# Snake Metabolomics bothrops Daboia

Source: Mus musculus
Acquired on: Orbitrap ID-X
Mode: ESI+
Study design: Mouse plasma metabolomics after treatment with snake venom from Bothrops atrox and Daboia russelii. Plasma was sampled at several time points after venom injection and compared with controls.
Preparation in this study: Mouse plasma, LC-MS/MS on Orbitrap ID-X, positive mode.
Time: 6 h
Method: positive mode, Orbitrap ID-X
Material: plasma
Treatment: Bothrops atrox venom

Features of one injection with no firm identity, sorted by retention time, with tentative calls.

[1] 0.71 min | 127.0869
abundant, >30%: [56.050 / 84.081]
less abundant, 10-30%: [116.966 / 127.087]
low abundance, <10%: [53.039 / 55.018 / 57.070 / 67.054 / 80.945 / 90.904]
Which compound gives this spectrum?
Likely formula C6H10N2O ([M+H]+, ion C6H11N2O+).
Peak formulas, by exact mass: 127.087 precursor; 84.081 C5H10N+; 67.054 C5H7+; 57.070 C4H9+; 56.050 C3H6N+; 55.018 C3H3O+; 53.039 C4H5+
Possible structures for C6H10N2O [M+H]+ (probability): C=CC1NC(=O)NC1C (in silico) 0.14; 4-ethyl-5,6-dihydro-1H-pyrimidin-2-one, CCC1=NC(=O)NCC1 0.10; 5-ethyl-3,4-dihydro-1H-pyrimidin-2-one, CCC1=CNC(=O)NC1 0.06; 5-ethyl-4-methyl-1,3-oxazol-2-amine, CCc1oc(N)nc1C 0.04; 4-ethyl-5-methyl-1,3-oxazol-2-amine, CCc1nc(N)oc1C 0.04; none of these 0.62

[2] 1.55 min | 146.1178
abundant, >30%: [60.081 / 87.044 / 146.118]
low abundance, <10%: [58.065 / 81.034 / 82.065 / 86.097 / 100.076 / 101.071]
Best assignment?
Tentatively Deoxycarnitine, C[N+](C)(C)CCCC(=O)O (C7H16NO2, [M]+).
Peak formulas, by exact mass: 146.118 precursor; 100.076 C5H10NO+; 87.044 C4H7O2+; 60.081 C3H10N+; 58.065 C3H8N+
Possible structures for C7H16NO2 [M]+ (probability): Deoxycarnitine, C[N+](C)(C)CCCC(=O)O 0.66; Acetylcholine, CC(=O)OCC[N+](C)(C)C 0.16; none of these 0.18

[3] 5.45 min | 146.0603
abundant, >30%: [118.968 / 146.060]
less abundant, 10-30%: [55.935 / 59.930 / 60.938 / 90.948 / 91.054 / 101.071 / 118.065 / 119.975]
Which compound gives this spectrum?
Ion formula C9H8NO+; adduct and structure open. Much of the strong signal is not assigned to this ion.

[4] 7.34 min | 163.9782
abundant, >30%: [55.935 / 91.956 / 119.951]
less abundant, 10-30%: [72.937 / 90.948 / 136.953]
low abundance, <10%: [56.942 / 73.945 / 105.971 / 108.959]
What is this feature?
Reads as inorganic or metal-containing ion.

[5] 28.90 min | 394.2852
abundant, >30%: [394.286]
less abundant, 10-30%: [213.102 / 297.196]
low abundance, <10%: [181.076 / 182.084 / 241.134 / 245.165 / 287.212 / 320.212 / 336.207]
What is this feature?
Best ion formula, uncertain: C25H36N3O+.
Peak formulas, by exact mass: 394.286 precursor; 336.207 C21H26N3O+; 320.212 C21H26N3+; 297.196 C19H25N2O+; 287.212 C18H27N2O+; 245.165 C15H21N2O+; 241.134 C15H17N2O+; 213.102 C13H13N2O+; 182.084 C12H10N2+•; 181.076 C12H9N2+

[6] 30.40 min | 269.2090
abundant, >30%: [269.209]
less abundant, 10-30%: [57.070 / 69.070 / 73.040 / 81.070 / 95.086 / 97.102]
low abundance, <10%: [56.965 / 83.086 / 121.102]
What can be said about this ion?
Formula: undetermined. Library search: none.

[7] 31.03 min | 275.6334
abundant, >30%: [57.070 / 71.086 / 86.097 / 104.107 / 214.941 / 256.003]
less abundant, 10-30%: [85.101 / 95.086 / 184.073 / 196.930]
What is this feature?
Formula: undetermined. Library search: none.

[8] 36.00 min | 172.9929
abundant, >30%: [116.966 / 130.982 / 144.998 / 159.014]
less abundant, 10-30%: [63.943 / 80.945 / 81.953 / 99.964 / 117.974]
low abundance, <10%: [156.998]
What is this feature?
Reads as inorganic or metal-containing ion.
